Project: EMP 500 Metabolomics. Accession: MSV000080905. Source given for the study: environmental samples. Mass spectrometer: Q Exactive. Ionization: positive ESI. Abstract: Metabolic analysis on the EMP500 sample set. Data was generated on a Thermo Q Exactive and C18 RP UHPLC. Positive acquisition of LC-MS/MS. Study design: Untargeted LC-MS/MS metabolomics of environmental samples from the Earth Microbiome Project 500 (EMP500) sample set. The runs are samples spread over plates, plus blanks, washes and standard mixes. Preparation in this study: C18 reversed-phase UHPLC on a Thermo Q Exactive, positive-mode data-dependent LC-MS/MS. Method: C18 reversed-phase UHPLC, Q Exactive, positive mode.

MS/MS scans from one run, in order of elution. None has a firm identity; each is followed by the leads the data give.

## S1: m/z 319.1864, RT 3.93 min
strong (>30%): 56.050 [C3H6N+] 83.049 [C5H7O+] 84.045 [C4H6NO+] 86.060 [C4H8NO+] 122.109 123.117 [C9H15+] 125.096 [C8H13O+]
medium (5-30%): 55.055 [C4H7+] 56.063 81.070 [C6H9+] 83.086 [C6H11+] 107.086 [C8H11+] 140.120 170.118 [C9H16NO2+]
Likely formula C14H23NO6 ([M+NH4]+, ion C14H27N2O6+). This ion alone may not settle the call. Estimated probability 0.84.

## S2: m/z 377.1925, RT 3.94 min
strong (>30%): 55.055 [C4H7+] 56.050 84.045 86.060 115.039 [C5H7O3+] 122.109 123.117 [C9H15+] 125.096 [C8H13O+] 170.118
medium (5-30%): 81.070 [C6H9+] 83.049 [C5H7O+] 83.086 [C6H11+] 107.086 [C8H11+] 140.120
Ion formula probably C19H30NaO6+. This scan alone may not settle the call. Estimated probability 0.78.

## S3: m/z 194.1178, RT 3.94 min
strong (>30%): 135.044 [C8H7O2+ (loss of C3H9N)] 194.118 [C11H16NO2+ (precursor)]
medium (5-30%): 58.066 [C3H8N+] 95.049 [C6H7O+ (loss of C5H9NO)] 167.071
weak (<5%): 89.060 107.049 [C7H7O+ (loss of C4H9NO)]
Likely formula C11H16NO2 ([M]+, ion C11H16NO2+). Estimated probability 0.86.
Chance of each structure for C11H16NO2 [M]+: (4-carboxyphenyl)methyl-trimethylazanium, C[N+](C)(C)Cc1ccc(C(=O)O)cc1, p=57%; (3-carboxyphenyl)methyl-trimethylazanium, C[N+](C)(C)Cc1cccc(C(=O)O)c1, p=6%; something else, p=37%

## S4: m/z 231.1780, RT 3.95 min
strong (>30%): 231.178 [C13H27OS+ (precursor)]
medium (5-30%): 55.055 [C4H7+] 57.070 [C4H9+] 62.990 [CH3OS+] 69.070 [C5H9+] 71.086 [C5H11+] 77.006 [C2H5OS+] 83.086 [C6H11+] 97.101 [C7H13+] 101.060 111.044 111.117 [C8H15+] 129.055 147.066
Likely formula C13H26OS ([M+H]+, ion C13H27OS+). Estimated probability 0.75.
Chance of each structure for C13H26OS [M+H]+: 1-sulfinyltridecane, CCCCCCCCCCCCC=S=O, p=10%; something else, p=90%

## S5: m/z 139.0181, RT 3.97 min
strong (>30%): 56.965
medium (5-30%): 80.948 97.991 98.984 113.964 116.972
Reads as inorganic or metal-containing ion. Estimated probability 0.80.

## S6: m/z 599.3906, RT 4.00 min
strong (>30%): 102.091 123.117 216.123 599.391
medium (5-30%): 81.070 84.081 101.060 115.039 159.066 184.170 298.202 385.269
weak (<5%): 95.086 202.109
Small ions: 123.117 C9H15+, 115.039 C5H7O3+, 101.060 C5H9O2+, 84.081 C5H10N+, 81.070 C6H9+. Commonly read as 84.081 (lysine or pipecolate immonium), though other structures fit. Formula candidates: C31H55N2O9+, score 0.11.

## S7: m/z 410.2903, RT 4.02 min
strong (>30%): 56.050 [C3H6N+] 81.070 [C6H9+] 100.076 [C5H10NO+] 156.138 [C9H18NO+] 410.292 [C23H40NO5+ (precursor)]
medium (5-30%): 72.081 [C4H10N+] 80.948 107.086 [C8H11+] 121.102 [C9H13+] 123.117 [C9H15+] 133.065 [C9H9O+] 138.128 [C9H16N+] 195.138 [C12H19O2+] 310.201 [C17H28NO4+]
Ion formula probably C23H40NO5+. Estimated probability 0.53.

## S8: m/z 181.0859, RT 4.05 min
strong (>30%): 56.965 97.991 107.086 [C8H11+ (loss of C2H2O3)] 111.081 [C7H11O+ (loss of C3H2O2)] 111.969 116.972 117.990 123.081 [C8H11O+ (loss of C2H2O2)] 135.081 [C9H11O+ (loss of CH2O2)] 136.001 139.076 [C8H11O2+ (loss of C2H2O)] 163.075 [C10H11O2+ (loss of H2O)] 181.086 [C10H13O3+ (precursor)]
medium (5-30%): 116.002
Likely formula C10H12O3 ([M+H]+, ion C10H13O3+). Estimated probability 0.82.

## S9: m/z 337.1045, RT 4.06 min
strong (>30%): 337.105 [C18H18NaO5+ (precursor)]
medium (5-30%): 93.070 [C7H9+] 105.070 [C8H9+] 107.086 [C8H11+] 109.101 [C8H13+] 319.227
weak (<5%): 57.070 [C4H9+] 67.055 [C5H7+] 69.070 [C5H9+] 81.070 [C6H9+] 95.085 [C7H11+] 97.101 [C7H13+] 109.065 [C7H9O+] 111.080 [C7H11O+]
Likely formula C18H18O5 ([M+Na]+, ion C18H18NaO5+). This scan alone may not settle the call. Estimated probability 0.72.

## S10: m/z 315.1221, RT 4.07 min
strong (>30%): 149.060 [C9H9O2+]
medium (5-30%): 57.070 [C4H9+] 67.055 [C5H7+] 69.070 [C5H9+] 81.070 [C6H9+] 83.086 [C6H11+] 95.085 [C7H11+] 102.091 105.034 [C7H5O+] 109.101 [C8H13+] 123.117 182.118 223.206 269.193
[M+H]+ of C18H18O5; a weak lead is Diethylene glycol dibenzoate, O=C(OCCOCCOC(=O)c1ccccc1)c1ccccc1 or something close to it. Estimated probability 0.58.
Chance of each structure for C18H18O5 [M+H]+: Diethylene glycol dibenzoate, O=C(OCCOCCOC(=O)c1ccccc1)c1ccccc1, p=43%; something else, p=57%

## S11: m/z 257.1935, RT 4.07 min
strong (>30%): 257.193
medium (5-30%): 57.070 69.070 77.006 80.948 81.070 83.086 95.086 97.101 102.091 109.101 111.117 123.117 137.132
Small ions: 137.132 C10H17+, 123.117 C9H15+, 111.117 C8H15+, 109.101 C8H13+, 97.101 C7H13+, 95.086 C7H11+, 83.086 C6H11+, 81.070 C6H9+, 69.070 C5H9+, 57.070 C4H9+.

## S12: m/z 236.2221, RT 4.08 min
strong (>30%): 57.070 [C4H9+ (piece *CCCC)] 89.060 101.096 [C6H13O+ (piece *CCOCCCC)]
medium (5-30%): 55.055 [C4H7+] 67.055 [C5H7+] 81.070 [C6H9+] 83.086 [C6H11+] 95.086 [C7H11+] 107.071 [C4H11O3+] 109.101 [C8H13+] 121.101 [C9H13+] 145.122 163.133 [C8H19O3+ (piece *OCCOCCOCCCC)] 219.195 [C12H27O3+ (loss of NH3)]
[M+NH4]+ of C12H26O3, probably 1-[2-(2-butoxyethoxy)ethoxy]butane, CCCCOCCOCCOCCCC. Likely class: Organooxygen compounds. Estimated probability 0.75.
Chance of each structure for C12H26O3 [M+NH4]+: 1-[2-(2-butoxyethoxy)ethoxy]butane, CCCCOCCOCCOCCCC, p=75%; something else, p=25%

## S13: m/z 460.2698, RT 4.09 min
strong (>30%): 119.086 [C9H11+] 133.065 [C9H9O+]
medium (5-30%): 113.060 [C6H9O2+] 135.080 [C9H11O+] 263.128 [C15H19O4+] 281.138 [C15H21O5+]
weak (<5%): 107.085 [C8H11+] 134.068
Ion formula probably C26H38NO6+. Estimated probability 0.84.

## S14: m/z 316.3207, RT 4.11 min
strong (>30%): 316.321 [C19H42NO2+ (precursor)]
medium (5-30%): 88.076 106.086 284.164
weak (<5%): 57.070 [C4H9+] 69.070 [C5H9+] 70.065 71.086 [C5H11+] 81.070 [C6H9+] 85.101 [C6H13+] 95.086 [C7H11+] 102.091 105.070 123.117 [C9H15+]
The ion is C19H42NO2+. This scan alone may not settle the call. Estimated probability 0.95.

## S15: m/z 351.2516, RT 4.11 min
strong (>30%): 351.251 [C21H35O4+ (precursor)]
medium (5-30%): 80.948 81.070 [C6H9+] 95.085 [C7H11+] 109.101 [C8H13+] 119.086 [C9H11+] 121.101 [C9H13+] 123.117 [C9H15+] 127.073 135.117 [C10H15+] 202.108 239.198 319.229 [C20H31O3+ (loss of CH4O)]
weak (<5%): 107.085 [C8H11+]
The ion is C21H35O4+. This scan alone may not settle the call. Estimated probability 0.92.

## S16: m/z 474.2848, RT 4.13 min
strong (>30%): 119.086 [C9H11+] 133.101 [C10H13+]
medium (5-30%): 69.034 [C4H5O+] 80.948 91.054 [C7H7+] 133.065 [C9H9O+] 135.081 [C9H11O+] 147.065 [C6H11O4+] 149.096 [C10H13O+] 153.816 156.185 290.063 338.155
Ion formula probably C27H40NO6+. Estimated probability 0.81.

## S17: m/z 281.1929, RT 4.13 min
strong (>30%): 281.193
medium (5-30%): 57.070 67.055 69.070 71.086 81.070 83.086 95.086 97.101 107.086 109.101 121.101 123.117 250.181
Small ions: 123.117 C9H15+, 121.101 C9H13+, 109.101 C8H13+, 107.086 C8H11+, 97.101 C7H13+, 95.086 C7H11+, 83.086 C6H11+, 81.070 C6H9+, 71.086 C5H11+, 69.070 C5H9+, 67.055 C5H7+, 57.070 C4H9+.

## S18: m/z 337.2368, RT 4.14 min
strong (>30%): 319.227 337.237 [C18H34NaO4+ (precursor)]
medium (5-30%): 67.055 [C5H7+] 81.070 [C6H9+] 93.070 [C7H9+] 95.086 [C7H11+] 97.065 [C6H9O+] 107.086 [C8H11+] 109.101 [C8H13+] 121.102 [C9H13+] 135.117 [C10H15+]
weak (<5%): 57.071 [C4H9+] 133.102 [C10H13+] 159.118
Ion formula probably C18H34NaO4+. Estimated probability 0.72.

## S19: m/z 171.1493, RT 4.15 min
strong (>30%): 72.045 [C3H6NO+ (loss of C6H13N)] 89.071 [C3H9N2O+ (loss of C6H10)] 100.112 [C6H14N+ (loss of C3H5NO)] 171.149 [C9H19N2O+ (precursor)]
medium (5-30%): 55.055 [C4H7+] 83.086 [C6H11+ (loss of C3H8N2O)] 88.953 106.963 130.061 130.967 142.147 148.977
weak (<5%): 107.950 125.961
Likely formula C9H18N2O ([M+H]+, ion C9H19N2O+). Estimated probability 0.89.

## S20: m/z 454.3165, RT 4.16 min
strong (>30%): 100.076 [C5H10NO+] 142.123 [C8H16NO+] 156.139 [C9H18NO+] 354.229 [C19H32NO5+] 454.316 [C25H44NO6+ (precursor)]
medium (5-30%): 56.050 [C3H6N+] 95.086 [C7H11+] 107.085 [C8H11+] 109.101 [C8H13+] 121.101 [C9H13+] 138.128 [C9H16N+] 161.134 195.138 [C12H19O2+] 314.197 [C16H28NO5+]
Likely formula C25H43NO6 ([M+H]+, ion C25H44NO6+). Estimated probability 0.75.

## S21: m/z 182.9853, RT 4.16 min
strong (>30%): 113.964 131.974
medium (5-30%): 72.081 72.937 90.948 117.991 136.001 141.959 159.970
Reads as inorganic or metal-containing ion. Estimated probability 0.80.

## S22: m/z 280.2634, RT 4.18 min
strong (>30%): 57.070 [C4H9+] 67.055 [C5H7+] 69.070 [C5H9+] 81.070 [C6H9+] 83.086 [C6H11+] 95.086 [C7H11+] 107.086 [C8H11+] 109.102 [C8H13+] 119.086 [C9H11+] 123.117 [C9H15+] 133.101 [C10H13+] 196.061 263.237 [C18H31O+ (loss of NH3)] 280.265 [C18H34NO+ (precursor)]
A weak lead: FA 18:2 amide, C18H33NO, [M+H]+. Estimated probability 0.65.

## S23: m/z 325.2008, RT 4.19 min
strong (>30%): 209.118 [C12H17O3+] 237.112 [C13H17O4+ (loss of C5H12O)]
medium (5-30%): 57.070 [C4H9+] 111.044 [C6H7O2+] 153.055 [C8H9O3+] 181.050 [C9H9O4+] 210.121 238.116 269.138 [C14H21O5+ (loss of C4H8)] 293.174 [C17H25O4+ (loss of CH4O)]
weak (<5%): 191.107 [C12H15O2+] 325.201 [C18H29O5+ (precursor)]
Likely formula C18H28O5 ([M+H]+, ion C18H29O5+). Estimated probability 0.84.

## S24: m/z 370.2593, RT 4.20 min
strong (>30%): 121.065 [C8H9O+] 209.117 [C12H17O3+] 237.112
medium (5-30%): 81.070 [C6H9+] 95.086 [C7H11+] 135.080 [C9H11O+] 147.080 [C10H11O+] 161.096 [C11H13O+] 173.097 [C12H13O+] 201.164 [C15H21+] 269.138 [C14H21O5+] 293.174 [C17H25O4+ (loss of C3H11NO)] 325.201 [C18H29O5+ (loss of C2H7N)] 335.236
Ion formula probably C20H36NO5+. Estimated probability 0.68.

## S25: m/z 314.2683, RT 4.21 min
strong (>30%): 92.071 187.112
medium (5-30%): 57.070 [C4H9+] 62.061 74.060 80.948 81.070 [C6H9+] 95.086 [C7H11+] 123.117 [C9H15+] 251.201 [C16H27O2+ (loss of C2H9NO)] 263.200 269.191 281.211 296.258 [C18H34NO2+ (loss of H2O)]
Ion formula probably C18H36NO3+. Estimated probability 0.52.

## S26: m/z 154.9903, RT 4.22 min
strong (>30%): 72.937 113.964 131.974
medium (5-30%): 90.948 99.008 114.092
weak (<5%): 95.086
Reads as inorganic or metal-containing ion. Estimated probability 0.80.

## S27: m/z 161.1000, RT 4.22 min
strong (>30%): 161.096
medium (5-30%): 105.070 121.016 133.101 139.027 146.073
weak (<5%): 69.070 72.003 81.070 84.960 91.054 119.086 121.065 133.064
Small ions: 69.070 C5H9+.

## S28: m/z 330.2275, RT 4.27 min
strong (>30%): 74.060 [C3H8NO+] 274.165 [C13H24NO5+ (loss of C4H8)]
medium (5-30%): 55.055 [C4H7+] 57.070 [C4H9+] 69.070 [C5H9+] 81.070 [C6H9+] 83.086 [C6H11+] 95.086 [C7H11+] 100.076 [C5H10NO+] 109.101 [C8H13+] 123.117 [C9H15+] 156.138 [C9H18NO+] 289.154 295.226
Likely formula C17H31NO5 ([M+H]+, ion C17H32NO5+). Estimated probability 0.81.
Chance of each structure for C17H31NO5 [M+H]+: CC(=O)CC(=O)OC1CC(C)(C)N(OCC(C)(C)O)C(C)(C)C1, p=16%; CC(C)(C)OC(=O)CCC(=O)OC1CC(C)(C)N(O)C(C)(C)C1 (in silico), p=15%; something else, p=69%

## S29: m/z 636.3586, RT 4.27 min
strong (>30%): 83.049 [C5H7O+] 101.060 [C5H9O2+] 102.091
medium (5-30%): 55.055 [C4H7+] 183.102 [C10H15O3+] 396.949 496.026 599.391
weak (<5%): 86.922
Ion formula probably C30H54NO13+. Estimated probability 0.89.
